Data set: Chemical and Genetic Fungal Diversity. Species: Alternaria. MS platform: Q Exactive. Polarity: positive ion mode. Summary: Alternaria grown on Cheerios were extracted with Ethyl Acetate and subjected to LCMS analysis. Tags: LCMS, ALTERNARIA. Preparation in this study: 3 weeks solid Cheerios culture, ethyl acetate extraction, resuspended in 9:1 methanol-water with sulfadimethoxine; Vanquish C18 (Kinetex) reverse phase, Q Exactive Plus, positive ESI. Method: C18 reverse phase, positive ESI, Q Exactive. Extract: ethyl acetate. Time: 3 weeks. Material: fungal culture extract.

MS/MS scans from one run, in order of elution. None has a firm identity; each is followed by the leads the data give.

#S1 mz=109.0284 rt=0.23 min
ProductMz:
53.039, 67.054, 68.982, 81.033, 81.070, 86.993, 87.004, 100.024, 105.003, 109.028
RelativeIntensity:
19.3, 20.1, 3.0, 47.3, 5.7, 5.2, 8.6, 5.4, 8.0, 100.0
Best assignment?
[M+H-H2O]+ of C6H6O3; a weak lead is 5-Hydroxymethyl-2-furancarboxaldehyde, O=Cc1ccc(CO)o1 or something close to it. Estimated probability 0.53.
Peaks:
  109.028: C6H5O2+ (precursor)
  81.033: C5H5O+ loss of CO
  53.039: C4H5+ loss of C2O2
Structure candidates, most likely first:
  5-Hydroxymethyl-2-furancarboxaldehyde, O=Cc1ccc(CO)o1 as [M+H-H2O]+ (0.27)
  1,4-benzoquinone, O=C1C=CC(=O)C=C1 as [M+H]+ (0.04)
  something else (0.69)

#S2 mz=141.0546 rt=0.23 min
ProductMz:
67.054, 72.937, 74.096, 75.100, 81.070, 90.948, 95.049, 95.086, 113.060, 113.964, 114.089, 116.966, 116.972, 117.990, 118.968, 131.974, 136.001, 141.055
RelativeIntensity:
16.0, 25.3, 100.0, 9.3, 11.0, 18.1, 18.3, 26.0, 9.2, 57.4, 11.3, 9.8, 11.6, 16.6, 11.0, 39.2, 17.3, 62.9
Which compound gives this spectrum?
Ion formula probably C7H9O3+.

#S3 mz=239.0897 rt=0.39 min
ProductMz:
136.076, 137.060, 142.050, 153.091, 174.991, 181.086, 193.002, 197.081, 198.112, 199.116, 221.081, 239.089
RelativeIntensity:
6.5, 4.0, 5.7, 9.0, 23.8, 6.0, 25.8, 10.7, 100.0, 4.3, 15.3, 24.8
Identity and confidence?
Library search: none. No formula scored well. Low-mass fragments fit 153.091 C9H13O2+, 136.076 C8H10NO+.

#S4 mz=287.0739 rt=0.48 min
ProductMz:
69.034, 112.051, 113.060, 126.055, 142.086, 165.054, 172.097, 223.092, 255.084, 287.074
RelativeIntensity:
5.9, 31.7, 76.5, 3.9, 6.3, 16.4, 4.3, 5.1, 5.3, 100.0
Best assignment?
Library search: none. No formula scored well. Low-mass fragments fit 126.055 C6H8NO2+, 113.060 C6H9O2+, 112.051 C4H6N3O+, 69.034 C4H5O+.

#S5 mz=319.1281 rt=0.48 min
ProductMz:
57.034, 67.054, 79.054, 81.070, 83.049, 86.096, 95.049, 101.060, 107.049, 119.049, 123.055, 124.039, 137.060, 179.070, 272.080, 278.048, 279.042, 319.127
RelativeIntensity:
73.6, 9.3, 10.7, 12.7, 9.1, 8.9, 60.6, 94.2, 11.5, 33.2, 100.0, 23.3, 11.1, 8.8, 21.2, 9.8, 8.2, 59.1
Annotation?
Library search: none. Ranked ion formulas (unconfirmed): C16H19N2O5+, score 0.35. Low-mass fragments fit 137.060 C8H9O2+, 124.039 C6H6NO2+, 123.055 C6H7N2O+, 107.049 C7H7O+, 101.060 C5H9O2+, 95.049 C6H7O+, 86.096 C5H12N+, 83.049 C5H7O+, 81.070 C6H9+, 79.054 C6H7+, 67.054 C5H7+, 57.034 C3H5O+.

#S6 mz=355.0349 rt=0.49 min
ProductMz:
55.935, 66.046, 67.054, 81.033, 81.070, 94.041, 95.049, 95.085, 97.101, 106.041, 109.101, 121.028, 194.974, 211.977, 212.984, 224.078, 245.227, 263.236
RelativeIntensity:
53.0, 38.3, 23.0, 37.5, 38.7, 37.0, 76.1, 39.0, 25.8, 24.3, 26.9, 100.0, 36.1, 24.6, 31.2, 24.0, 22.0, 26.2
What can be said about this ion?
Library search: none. No formula scored well. Low-mass fragments fit 109.101 C8H13+, 97.101 C7H13+, 95.085 C7H11+, 95.049 C6H7O+, 81.070 C6H9+, 81.033 C5H5O+, 67.054 C5H7+.

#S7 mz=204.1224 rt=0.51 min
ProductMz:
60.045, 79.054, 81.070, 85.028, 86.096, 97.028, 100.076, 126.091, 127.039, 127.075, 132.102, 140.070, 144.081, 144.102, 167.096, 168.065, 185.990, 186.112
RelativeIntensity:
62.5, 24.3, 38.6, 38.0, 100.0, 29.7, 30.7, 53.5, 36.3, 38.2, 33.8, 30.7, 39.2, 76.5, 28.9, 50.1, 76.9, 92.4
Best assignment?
Ion formula probably C9H18NO4+. Estimated probability 0.59.
Peaks:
  186.112: C9H16NO3+ loss of H2O
  144.102: C7H14NO2+ loss of C2H4O2
  140.070: C7H10NO2+ loss of C2H8O2
  132.102: C6H14NO2+ loss of C3H4O2
  127.075: C7H11O2+ loss of C2H7NO2
  127.039: C6H7O3+ loss of C3H11NO
  126.091: C7H12NO+ loss of C2H6O3
  100.076: C5H10NO+ loss of C4H8O3
  97.028: C5H5O2+ loss of C4H13NO2
  86.096: C5H12N+ loss of C4H6O4
  85.028: C4H5O2+ loss of C5H13NO2
  81.070: C6H9+ loss of C3H9NO4
  79.054: C6H7+ loss of C3H11NO4
  60.045: C2H6NO+ loss of C7H12O3

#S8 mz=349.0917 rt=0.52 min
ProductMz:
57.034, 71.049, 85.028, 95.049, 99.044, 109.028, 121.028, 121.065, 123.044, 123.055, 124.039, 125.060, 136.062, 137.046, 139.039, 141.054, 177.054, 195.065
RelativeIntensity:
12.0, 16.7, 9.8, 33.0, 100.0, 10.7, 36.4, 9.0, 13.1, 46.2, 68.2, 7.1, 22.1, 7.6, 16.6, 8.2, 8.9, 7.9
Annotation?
Ion formula probably C17H17O8+. Estimated probability 0.80.
Peaks:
  195.065: C10H11O4+ loss of C7H6O4
  177.054: C10H9O3+ loss of C7H8O5
  141.054: C7H9O3+
  139.039: C7H7O3+
  123.044: C7H7O2+
  121.065: C8H9O+
  121.028: C7H5O2+
  109.028: C6H5O2+
  99.044: C5H7O2+
  95.049: C6H7O+
  85.028: C4H5O2+
  71.049: C4H7O+
  57.034: C3H5O+

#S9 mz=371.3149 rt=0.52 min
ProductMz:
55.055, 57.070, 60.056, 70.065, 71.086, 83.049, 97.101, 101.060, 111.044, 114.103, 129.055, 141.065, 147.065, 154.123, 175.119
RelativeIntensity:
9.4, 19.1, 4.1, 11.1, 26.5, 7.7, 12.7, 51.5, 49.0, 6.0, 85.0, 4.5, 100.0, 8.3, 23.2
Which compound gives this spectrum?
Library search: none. No formula scored well. Low-mass fragments fit 154.123 C9H16NO+, 147.065 C6H11O4+, 129.055 C6H9O3+, 114.103 C5H12N3+, 111.044 C6H7O2+, 101.060 C5H9O2+, 97.101 C7H13+, 83.049 C5H7O+, 71.086 C5H11+, 70.065 C4H8N+, 57.070 C4H9+, 55.055 C4H7+.

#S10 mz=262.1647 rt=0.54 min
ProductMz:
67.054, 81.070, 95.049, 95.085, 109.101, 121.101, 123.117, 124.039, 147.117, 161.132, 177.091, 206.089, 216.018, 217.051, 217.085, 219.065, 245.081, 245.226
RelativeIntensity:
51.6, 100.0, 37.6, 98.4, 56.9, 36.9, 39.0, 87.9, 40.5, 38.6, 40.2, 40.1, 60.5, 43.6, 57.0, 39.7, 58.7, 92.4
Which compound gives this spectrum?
Ion formula probably C12H24NO5+. A better scan would help confirm this. Estimated probability 0.82.
Peaks:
  177.091: C11H13O2+ loss of CH11NO3
  147.117: C11H15+ loss of CH9NO5
  124.039: C6H6NO2+ loss of C6H18O3
  123.117: C9H15+ loss of C3H9NO5
  109.101: C8H13+ loss of C4H11NO5
  95.085: C7H11+ loss of C5H13NO5
  95.049: C6H7O+ loss of C6H17NO4
  81.070: C6H9+ loss of C6H15NO5
  67.054: C5H7+ loss of C7H17NO5

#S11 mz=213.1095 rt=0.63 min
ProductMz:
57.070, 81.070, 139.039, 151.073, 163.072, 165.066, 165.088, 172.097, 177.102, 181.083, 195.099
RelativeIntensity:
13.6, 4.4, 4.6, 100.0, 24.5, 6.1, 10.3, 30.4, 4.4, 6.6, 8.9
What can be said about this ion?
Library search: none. No formula scored well. Low-mass fragments fit 172.097 C8H14NO3+, 57.070 C4H9+.

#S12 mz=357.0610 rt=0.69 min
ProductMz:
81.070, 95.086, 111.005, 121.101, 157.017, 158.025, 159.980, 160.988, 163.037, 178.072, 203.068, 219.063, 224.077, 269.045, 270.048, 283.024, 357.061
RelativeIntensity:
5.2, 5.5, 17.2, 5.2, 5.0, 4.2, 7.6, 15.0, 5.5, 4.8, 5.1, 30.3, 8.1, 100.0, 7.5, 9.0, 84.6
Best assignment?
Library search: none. No formula scored well. Low-mass fragments fit 95.086 C7H11+, 81.070 C6H9+.

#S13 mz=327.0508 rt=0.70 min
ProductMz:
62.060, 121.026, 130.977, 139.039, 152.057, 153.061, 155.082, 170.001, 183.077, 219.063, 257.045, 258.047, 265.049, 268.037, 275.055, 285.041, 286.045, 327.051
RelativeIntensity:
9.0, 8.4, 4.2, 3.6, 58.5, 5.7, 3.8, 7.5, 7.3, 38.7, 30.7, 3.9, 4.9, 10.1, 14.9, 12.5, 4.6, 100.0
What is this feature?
Ion C12H16NaO7S+, likely [M+Na]+ of C12H16O7S; structure open. Estimated probability 0.79.
Peaks:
  327.051: C12H16NaO7S+ (precursor)
  268.037: C10H13NaO5S+•
  257.045: C9H14NaO5S+ loss of C3H2O2
  219.063: C10H12NaO4+ loss of C2H4O3S
  183.077: C11H12NaO+ loss of CH4O6S
  139.039: C7H7O3+ loss of C5H9NaO4S
  130.977: C2H4NaO3S+ loss of C10H12O4
  121.026: C5H6NaO2+

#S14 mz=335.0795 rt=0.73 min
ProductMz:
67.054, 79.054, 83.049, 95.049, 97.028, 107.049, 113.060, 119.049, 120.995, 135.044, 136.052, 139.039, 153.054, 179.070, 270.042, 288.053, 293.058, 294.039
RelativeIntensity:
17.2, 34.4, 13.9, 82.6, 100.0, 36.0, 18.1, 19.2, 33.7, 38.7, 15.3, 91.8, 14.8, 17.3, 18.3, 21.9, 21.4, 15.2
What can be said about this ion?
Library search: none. Ranked ion formulas (unconfirmed): C13H19O8S+, score 0.38. Low-mass fragments fit 153.054 C8H9O3+, 139.039 C7H7O3+, 113.060 C6H9O2+, 107.049 C7H7O+, 97.028 C5H5O2+, 95.049 C6H7O+, 83.049 C5H7O+, 79.054 C6H7+, 67.054 C5H7+.

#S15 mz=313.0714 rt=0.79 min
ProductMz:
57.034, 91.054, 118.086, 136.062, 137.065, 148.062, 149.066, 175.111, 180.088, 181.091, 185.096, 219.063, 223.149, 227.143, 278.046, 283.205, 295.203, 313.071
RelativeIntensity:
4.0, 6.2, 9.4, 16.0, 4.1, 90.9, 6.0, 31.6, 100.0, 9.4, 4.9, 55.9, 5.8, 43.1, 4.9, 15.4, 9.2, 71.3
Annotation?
Ion formula probably C12H18NaO6S+. Much of the strong signal is not assigned to this ion.

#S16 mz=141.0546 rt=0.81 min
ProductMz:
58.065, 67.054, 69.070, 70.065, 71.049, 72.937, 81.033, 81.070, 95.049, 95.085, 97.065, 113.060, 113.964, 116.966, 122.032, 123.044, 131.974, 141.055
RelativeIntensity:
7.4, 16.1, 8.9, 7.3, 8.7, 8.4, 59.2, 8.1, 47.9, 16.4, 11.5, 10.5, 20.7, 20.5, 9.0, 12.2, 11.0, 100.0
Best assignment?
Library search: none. No formula scored well. Precursor loses H2O to 123.044, CH2O2 to 95.049, C2H4O2 to 81.033, C2H2O3 to 67.054. Low-mass fragments fit 123.044 C7H7O2+, 113.060 C6H9O2+, 97.065 C6H9O+, 95.049 C6H7O+, 81.070 C6H9+, 81.033 C5H5O+, 71.049 C4H7O+, 69.070 C5H9+, 67.054 C5H7+.

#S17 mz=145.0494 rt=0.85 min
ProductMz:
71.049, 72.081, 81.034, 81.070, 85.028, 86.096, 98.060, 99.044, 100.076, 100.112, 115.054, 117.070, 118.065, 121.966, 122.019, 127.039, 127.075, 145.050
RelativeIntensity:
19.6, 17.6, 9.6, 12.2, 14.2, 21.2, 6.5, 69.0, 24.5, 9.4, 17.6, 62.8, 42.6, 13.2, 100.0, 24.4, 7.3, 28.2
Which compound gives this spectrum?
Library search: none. No formula scored well. Precursor loses H2O to 127.039, CH2O2 to 99.044, C2H4O2 to 85.028, C2H2O3 to 71.049. Low-mass fragments fit 127.039 C6H7O3+, 99.044 C5H7O2+, 85.028 C4H5O2+, 81.034 C5H5O+, 71.049 C4H7O+.

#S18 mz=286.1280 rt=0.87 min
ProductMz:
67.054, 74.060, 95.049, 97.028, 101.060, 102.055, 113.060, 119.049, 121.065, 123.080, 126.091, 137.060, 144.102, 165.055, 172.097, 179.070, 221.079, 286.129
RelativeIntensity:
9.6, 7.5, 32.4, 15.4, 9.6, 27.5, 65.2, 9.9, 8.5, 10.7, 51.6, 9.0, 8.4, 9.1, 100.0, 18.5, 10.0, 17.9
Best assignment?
Ion C13H20NO6+, likely [M+H]+ of C13H19NO6; structure open. Likely class: Carboxylic acids and derivatives. Estimated probability 0.88.
Peaks:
  286.129: C13H20NO6+ (precursor)
  179.070: C10H11O3+ loss of C3H9NO3
  172.097: C8H14NO3+ loss of C5H6O3
  165.055: C9H9O3+ loss of C4H11NO3
  144.102: C7H14NO2+ loss of C6H6O4
  137.060: C8H9O2+ loss of C5H11NO4
  126.091: C7H12NO+ loss of C6H8O5
  123.080: C8H11O+ loss of C5H9NO5
  121.065: C8H9O+ loss of C5H11NO5
  119.049: C8H7O+ loss of C5H13NO5
  113.060: C6H9O2+ loss of C7H11NO4
  102.055: C4H8NO2+ loss of C9H12O4
  101.060: C5H9O2+ loss of C8H11NO4
  97.028: C5H5O2+ loss of C8H15NO4
  95.049: C6H7O+ loss of C7H13NO5
  74.060: C3H8NO+
  67.054: C5H7+

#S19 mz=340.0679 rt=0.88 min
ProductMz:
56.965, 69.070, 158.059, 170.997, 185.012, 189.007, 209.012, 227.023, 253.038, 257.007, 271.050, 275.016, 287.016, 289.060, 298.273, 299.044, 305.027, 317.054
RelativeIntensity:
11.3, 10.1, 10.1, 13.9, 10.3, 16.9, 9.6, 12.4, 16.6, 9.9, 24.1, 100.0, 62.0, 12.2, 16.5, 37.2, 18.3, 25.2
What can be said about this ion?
Reads as metal adduct ion. Estimated probability 0.51.

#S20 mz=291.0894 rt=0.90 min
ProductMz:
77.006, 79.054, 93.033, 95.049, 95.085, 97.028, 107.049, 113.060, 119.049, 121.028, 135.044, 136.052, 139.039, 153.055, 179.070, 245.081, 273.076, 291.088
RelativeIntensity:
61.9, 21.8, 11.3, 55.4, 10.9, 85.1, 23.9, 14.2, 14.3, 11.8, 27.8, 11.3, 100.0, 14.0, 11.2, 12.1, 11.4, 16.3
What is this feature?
Ion C12H19O6S+, likely [M+H]+ of C12H18O6S; structure open. Estimated probability 0.76.
Peaks:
  291.088: C12H19O6S+ (precursor)
  179.070: C10H11O3+ loss of C2H8O3S
  153.055: C8H9O3+ loss of C4H10O3S
  139.039: C7H7O3+ loss of C5H12O3S
  136.052: C8H8O2+•
  135.044: C8H7O2+ loss of C4H12O4S
  121.028: C7H5O2+ loss of C5H14O4S
  119.049: C8H7O+ loss of C4H12O5S
  113.060: C6H9O2+ loss of C6H10O4S
  107.049: C7H7O+ loss of C5H12O5S
  97.028: C5H5O2+ loss of C7H14O4S
  95.085: C7H11+ loss of C5H8O6S
  95.049: C6H7O+ loss of C6H12O5S
  93.033: C6H5O+ loss of C6H14O5S
  79.054: C6H7+
  77.006: C2H5OS+

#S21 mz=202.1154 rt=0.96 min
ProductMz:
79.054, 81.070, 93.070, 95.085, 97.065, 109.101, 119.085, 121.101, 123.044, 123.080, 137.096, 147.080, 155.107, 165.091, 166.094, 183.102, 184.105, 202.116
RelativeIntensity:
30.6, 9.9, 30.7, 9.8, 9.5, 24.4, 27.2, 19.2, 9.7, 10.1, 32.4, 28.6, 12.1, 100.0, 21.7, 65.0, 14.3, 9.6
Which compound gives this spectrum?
Ion C10H17O4+, likely [M+H]+ of C10H16O4; structure open. The selected precursor is its M+1 isotope peak. Estimated probability 0.86.

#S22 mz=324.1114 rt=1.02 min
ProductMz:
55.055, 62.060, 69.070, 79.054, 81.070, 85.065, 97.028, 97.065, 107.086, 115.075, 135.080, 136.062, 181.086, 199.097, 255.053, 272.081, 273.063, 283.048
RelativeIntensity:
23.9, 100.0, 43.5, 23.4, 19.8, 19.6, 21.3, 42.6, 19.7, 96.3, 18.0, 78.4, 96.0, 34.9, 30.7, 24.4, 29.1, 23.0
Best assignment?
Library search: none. Ranked ion formulas (unconfirmed): C12H22NO7S+, score 0.10. Low-mass fragments fit 136.062 C5H6N5+, 135.080 C9H11O+, 115.075 C6H11O2+, 107.086 C8H11+, 97.065 C6H9O+, 97.028 C5H5O2+, 85.065 C5H9O+, 81.070 C6H9+, 79.054 C6H7+, 69.070 C5H9+, 62.060 C2H8NO+, 55.055 C4H7+. Commonly read as 136.062 (protonated adenine), though other structures fit.

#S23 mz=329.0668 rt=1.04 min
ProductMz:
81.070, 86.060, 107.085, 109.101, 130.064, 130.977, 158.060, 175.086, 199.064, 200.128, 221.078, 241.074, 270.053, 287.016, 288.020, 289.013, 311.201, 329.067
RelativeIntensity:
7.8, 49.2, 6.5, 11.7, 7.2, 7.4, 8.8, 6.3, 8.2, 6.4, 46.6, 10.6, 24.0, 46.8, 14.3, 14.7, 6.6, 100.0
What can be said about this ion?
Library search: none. No formula scored well. Low-mass fragments fit 109.101 C8H13+, 107.085 C8H11+, 86.060 C4H8NO+, 81.070 C6H9+.

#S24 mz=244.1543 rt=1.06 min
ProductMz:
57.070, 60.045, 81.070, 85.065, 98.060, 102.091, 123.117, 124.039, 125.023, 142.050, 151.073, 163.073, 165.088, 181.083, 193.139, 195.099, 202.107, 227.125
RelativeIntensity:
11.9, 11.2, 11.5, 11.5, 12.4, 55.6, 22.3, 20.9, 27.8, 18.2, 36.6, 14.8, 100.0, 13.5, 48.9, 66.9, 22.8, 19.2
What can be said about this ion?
The ion is C12H22NO4+. A better scan would help confirm this.

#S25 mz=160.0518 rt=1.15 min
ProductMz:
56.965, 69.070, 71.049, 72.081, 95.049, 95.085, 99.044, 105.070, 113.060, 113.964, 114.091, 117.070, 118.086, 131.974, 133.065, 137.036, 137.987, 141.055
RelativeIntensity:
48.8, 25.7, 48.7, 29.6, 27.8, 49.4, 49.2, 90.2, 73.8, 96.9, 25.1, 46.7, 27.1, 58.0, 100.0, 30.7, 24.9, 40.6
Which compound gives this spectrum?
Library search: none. No formula scored well. Low-mass fragments fit 95.085 C7H11+, 95.049 C6H7O+, 72.081 C4H10N+, 71.049 C4H7O+, 69.070 C5H9+.
